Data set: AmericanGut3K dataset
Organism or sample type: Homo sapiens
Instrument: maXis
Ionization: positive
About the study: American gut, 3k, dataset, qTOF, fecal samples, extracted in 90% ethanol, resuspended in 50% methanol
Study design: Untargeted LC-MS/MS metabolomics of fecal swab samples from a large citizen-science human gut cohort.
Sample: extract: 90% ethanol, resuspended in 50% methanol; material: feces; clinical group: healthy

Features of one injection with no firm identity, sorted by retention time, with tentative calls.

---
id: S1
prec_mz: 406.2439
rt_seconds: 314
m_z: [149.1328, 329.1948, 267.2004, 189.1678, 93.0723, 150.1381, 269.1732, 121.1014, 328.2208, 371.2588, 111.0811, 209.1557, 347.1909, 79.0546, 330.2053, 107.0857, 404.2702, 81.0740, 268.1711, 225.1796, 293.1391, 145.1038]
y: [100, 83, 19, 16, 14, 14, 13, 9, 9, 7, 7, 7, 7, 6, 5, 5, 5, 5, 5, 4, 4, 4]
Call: Best ion formula, uncertain: C19H36NO8+. A better scan would help confirm this.

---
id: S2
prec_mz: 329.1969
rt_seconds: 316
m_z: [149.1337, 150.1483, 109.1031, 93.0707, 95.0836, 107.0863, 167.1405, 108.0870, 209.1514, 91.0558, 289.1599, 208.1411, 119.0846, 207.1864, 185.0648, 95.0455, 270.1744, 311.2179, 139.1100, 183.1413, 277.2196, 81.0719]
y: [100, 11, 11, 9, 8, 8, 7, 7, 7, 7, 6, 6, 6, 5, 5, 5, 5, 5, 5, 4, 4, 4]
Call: Ion C17H29O6+, likely [M+H]+ of C17H28O6; structure open. Likely class: Carboxylic acids and derivatives. A better scan would help confirm this. Estimated probability 0.82.
Annotated peaks: 149.1337 C11H17+ | 107.0863 C8H11+ | 93.0707 C7H9+

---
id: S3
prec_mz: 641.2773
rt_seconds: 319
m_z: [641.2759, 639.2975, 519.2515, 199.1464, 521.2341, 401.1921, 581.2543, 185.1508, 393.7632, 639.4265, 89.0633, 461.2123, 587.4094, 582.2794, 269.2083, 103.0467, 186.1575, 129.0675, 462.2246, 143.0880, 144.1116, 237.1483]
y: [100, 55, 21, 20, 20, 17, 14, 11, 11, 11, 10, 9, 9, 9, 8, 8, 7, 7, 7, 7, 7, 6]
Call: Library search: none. Formula: undetermined.

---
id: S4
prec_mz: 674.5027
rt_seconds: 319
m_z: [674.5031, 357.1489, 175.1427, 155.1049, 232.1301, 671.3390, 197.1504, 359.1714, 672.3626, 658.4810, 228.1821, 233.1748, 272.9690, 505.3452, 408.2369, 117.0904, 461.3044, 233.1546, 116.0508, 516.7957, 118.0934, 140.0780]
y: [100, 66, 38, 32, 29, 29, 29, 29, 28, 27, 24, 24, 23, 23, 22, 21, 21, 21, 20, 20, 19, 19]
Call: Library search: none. Formula: undetermined. By mass alone: 116.0508 C8H6N+.

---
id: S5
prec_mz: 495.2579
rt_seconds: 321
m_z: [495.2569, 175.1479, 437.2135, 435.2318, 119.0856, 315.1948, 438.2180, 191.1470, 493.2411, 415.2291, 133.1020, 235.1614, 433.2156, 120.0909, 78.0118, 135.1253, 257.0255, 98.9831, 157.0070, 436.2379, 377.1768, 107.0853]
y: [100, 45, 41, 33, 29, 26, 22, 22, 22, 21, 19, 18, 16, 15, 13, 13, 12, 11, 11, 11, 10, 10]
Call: Best ion formula, uncertain: C24H40NaO9+. A better scan would help confirm this.

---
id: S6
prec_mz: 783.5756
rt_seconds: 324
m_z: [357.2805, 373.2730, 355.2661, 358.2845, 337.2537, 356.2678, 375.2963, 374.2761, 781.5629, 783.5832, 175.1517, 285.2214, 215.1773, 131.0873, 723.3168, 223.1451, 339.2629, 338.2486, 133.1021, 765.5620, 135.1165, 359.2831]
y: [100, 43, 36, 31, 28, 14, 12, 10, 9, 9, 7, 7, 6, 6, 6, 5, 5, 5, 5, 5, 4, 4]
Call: Best ion formula, uncertain: C48H79O8+. A better scan would help confirm this. Estimated probability 0.73.
Ranked candidates for C48H78O8 [M+H]+: CC(CCC(=O)O)C1CCC2C3C(O)CC4CC(OC(=O)CCC(C)C5CCC6C7C(O)CC8CC(O)CCC8(C)C7CC(O)C56C)CCC4(C)C3CCC12C 0.21 | CC(CCC(=O)OC1CCC2(C)C(C1)CC(O)C1C2CC(O)C2(C)C(C(C)CCC(=O)O)CCC12)C1CCC2C3CCC4CC(O)CCC4(C)C3CC(O)C12C 0.06 | CC(CCC(=O)OC1CCC2(C)C(C1)CC(O)C1C2CC(O)C2(C)C(C(C)CCC(=O)O)CCC12)C1CCC2C3C(O)CC4CC(O)CCC4(C)C3CCC12C 0.06 | none of these 0.67
Annotated peaks: 783.5832 C48H79O8+ (precursor) | 359.2831 C20H39O5+ | 357.2805 C24H37O2+ | 355.2661 C24H35O2+ | 337.2537 C24H33O+ | 285.2214 C20H29O+ | 135.1165 C10H15+

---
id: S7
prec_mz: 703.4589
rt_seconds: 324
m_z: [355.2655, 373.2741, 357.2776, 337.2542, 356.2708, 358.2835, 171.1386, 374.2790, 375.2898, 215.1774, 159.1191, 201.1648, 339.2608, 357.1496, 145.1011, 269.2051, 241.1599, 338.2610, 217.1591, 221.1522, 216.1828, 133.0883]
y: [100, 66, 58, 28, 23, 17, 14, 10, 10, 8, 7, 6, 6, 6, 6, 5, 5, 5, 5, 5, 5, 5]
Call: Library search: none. Formula: undetermined. By mass alone: 145.1011 C11H13+.

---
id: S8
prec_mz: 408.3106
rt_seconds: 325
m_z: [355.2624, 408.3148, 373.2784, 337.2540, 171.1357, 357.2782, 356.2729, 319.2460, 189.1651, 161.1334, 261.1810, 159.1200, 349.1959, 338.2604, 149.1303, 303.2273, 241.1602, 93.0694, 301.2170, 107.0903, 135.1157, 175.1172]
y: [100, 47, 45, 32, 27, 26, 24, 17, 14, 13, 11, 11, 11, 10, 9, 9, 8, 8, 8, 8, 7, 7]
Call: The ion is C24H42NO4+. A better scan would help confirm this.

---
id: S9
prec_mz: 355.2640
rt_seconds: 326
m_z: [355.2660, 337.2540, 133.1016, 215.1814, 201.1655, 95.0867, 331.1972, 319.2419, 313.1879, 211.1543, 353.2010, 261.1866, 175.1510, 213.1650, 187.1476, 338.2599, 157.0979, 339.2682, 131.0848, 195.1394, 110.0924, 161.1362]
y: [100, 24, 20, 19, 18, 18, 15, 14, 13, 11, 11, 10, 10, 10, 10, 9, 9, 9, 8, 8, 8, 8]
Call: The ion is C24H35O2+.

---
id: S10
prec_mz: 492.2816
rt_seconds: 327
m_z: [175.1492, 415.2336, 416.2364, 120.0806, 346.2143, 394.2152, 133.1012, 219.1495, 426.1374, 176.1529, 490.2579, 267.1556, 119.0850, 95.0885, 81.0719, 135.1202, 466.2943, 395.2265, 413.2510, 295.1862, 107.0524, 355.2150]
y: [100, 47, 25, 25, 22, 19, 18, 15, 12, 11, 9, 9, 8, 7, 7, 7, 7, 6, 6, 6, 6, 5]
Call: The ion is C23H42NO10+. A better scan would help confirm this. Estimated probability 0.92.
Annotated peaks: 415.2336 C21H35O8+ (loss of C2H7NO2) | 355.2150 C19H31O6+ | 346.2143 C21H30O4+• | 175.1492 C13H19+

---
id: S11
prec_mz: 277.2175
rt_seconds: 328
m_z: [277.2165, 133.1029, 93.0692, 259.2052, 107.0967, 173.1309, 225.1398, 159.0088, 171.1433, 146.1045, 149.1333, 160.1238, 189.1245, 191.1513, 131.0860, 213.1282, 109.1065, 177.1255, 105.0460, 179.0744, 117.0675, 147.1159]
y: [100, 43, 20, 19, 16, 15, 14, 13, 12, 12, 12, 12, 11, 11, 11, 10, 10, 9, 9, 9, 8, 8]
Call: Best ion formula, uncertain: C18H29O2+.

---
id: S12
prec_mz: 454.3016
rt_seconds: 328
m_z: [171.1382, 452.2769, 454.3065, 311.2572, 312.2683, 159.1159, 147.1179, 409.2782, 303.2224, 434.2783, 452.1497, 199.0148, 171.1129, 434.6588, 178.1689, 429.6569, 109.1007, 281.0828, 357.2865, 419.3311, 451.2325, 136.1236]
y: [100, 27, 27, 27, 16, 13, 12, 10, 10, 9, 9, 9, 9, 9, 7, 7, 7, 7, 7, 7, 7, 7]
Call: Ion C21H44NO9+, likely [M+NH4]+ of C21H40O9; structure open. A better scan would help confirm this. Estimated probability 0.86.
Ranked candidates for C21H40O9 [M+NH4]+: CCCCCCCC(=O)OCCOCCOCCOCCOCCOCC(=O)OC 0.21 | CCCCCCCC(=O)OCCOCCOCCOCCOCCOCCC(=O)O 0.20 | none of these 0.59
Annotated peaks: 454.3065 C21H44NO9+ (precursor) | 171.1382 C10H19O2+ | 147.1179 C11H15+ | 109.1007 C8H13+

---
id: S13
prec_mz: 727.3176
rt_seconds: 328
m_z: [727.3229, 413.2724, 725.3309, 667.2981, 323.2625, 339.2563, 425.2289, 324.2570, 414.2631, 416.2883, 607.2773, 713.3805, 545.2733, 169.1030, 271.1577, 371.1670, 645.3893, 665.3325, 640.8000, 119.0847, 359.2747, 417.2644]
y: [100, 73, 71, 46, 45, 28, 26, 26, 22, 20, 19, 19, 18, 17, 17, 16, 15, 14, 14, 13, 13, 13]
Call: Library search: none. Formula: undetermined. Mass differences fit C2H4O2 to 667.2981. By mass alone: 169.1030 C13H13+.

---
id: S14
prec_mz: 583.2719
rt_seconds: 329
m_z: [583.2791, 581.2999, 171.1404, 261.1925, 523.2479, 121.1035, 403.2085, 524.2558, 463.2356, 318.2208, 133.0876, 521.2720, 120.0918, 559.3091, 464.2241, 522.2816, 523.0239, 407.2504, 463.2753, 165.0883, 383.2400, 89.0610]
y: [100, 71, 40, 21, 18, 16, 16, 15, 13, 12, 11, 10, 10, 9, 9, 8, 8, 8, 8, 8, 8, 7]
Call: Best ion formula, uncertain: C27H44NaO12+. A better scan would help confirm this.

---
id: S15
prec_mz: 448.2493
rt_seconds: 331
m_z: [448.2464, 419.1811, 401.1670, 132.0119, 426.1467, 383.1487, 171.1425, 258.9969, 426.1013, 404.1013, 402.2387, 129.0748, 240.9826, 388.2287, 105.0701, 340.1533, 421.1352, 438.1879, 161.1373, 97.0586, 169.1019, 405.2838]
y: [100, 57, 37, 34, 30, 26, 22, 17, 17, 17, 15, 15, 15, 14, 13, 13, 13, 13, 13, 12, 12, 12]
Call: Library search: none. Formula: undetermined. Mass differences fit C2H4O2 to 388.2287. By mass alone: 169.1019 C13H13+, 105.0701 C8H9+.

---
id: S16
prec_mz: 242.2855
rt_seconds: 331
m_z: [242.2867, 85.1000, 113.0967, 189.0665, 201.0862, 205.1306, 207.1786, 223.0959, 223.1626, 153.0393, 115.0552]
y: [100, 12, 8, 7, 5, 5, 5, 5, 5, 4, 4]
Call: The ion is C16H36N+. A better scan would help confirm this.

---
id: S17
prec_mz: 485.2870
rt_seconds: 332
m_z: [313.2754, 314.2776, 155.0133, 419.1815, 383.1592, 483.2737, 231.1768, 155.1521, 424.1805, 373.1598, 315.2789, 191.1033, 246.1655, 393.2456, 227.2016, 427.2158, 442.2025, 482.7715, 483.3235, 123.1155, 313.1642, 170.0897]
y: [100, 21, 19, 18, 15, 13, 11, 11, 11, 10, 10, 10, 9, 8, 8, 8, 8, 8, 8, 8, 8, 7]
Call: Likely the lipid LPG 16:0 (C22H45O9P, [M+H]+). Estimated probability 0.75.
Annotated peaks: 313.2754 C19H37O3+ | 231.1768 C16H23O+ | 227.2016 C14H27O2+

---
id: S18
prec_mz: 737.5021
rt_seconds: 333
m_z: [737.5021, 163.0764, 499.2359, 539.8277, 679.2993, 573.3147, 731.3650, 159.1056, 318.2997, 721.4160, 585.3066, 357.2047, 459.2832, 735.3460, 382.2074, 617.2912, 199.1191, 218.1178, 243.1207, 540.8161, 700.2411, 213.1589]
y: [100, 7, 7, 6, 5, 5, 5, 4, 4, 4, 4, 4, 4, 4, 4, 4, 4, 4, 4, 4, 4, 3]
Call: The ion is C36H74NaO13+. This ion alone may not settle the call.

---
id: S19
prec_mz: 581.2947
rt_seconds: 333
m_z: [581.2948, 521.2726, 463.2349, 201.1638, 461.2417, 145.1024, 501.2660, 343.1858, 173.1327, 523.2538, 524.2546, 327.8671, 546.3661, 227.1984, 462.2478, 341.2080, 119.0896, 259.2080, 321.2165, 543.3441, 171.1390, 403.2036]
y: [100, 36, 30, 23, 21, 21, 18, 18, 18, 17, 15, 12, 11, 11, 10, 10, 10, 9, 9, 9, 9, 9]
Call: Best ion formula, uncertain: C28H46NaO11+. A better scan would help confirm this.

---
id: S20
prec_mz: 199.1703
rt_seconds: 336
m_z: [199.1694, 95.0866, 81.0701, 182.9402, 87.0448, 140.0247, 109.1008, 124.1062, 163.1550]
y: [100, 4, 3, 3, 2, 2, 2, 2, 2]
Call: Ion C12H23O2+, likely [M+H]+ of C12H22O2; structure open. A better scan would help confirm this. Estimated probability 0.79.
Ranked candidates for C12H22O2 [M+H]+: 3-Oxododecanal, CCCCCCCCCC(=O)CC=O 0.16 | Vinyl decanoate, C=COC(=O)CCCCCCCCC 0.03 | none of these 0.81
Annotated peaks: 199.1694 C12H23O2+ (precursor) | 109.1008 C8H13+ (loss of C4H10O2) | 95.0866 C7H11+ | 87.0448 C4H7O2+ | 81.0701 C6H9+

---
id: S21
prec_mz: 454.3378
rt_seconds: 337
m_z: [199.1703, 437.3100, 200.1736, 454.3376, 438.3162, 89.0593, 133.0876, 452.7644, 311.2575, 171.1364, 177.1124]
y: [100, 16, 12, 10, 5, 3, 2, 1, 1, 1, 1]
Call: [M+NH4]+ of C22H44O8, probably CCCCCCCCCC(=O)OCCOCCOCCOCCOCCOCCO. Estimated probability 0.77.
Ranked candidates for C22H44O8 [M+NH4]+: CCCCCCCCCC(=O)OCCOCCOCCOCCOCCOCCO 0.77 | none of these 0.23
Annotated peaks: 454.3376 C22H48NO8+ (precursor) | 199.1703 C12H23O2+

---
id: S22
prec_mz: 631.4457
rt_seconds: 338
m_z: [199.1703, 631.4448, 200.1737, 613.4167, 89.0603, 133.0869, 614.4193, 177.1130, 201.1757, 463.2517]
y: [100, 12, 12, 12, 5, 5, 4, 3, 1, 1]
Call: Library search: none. Formula candidates: C40H59N2O4+ (score 0.53, explains 72%).
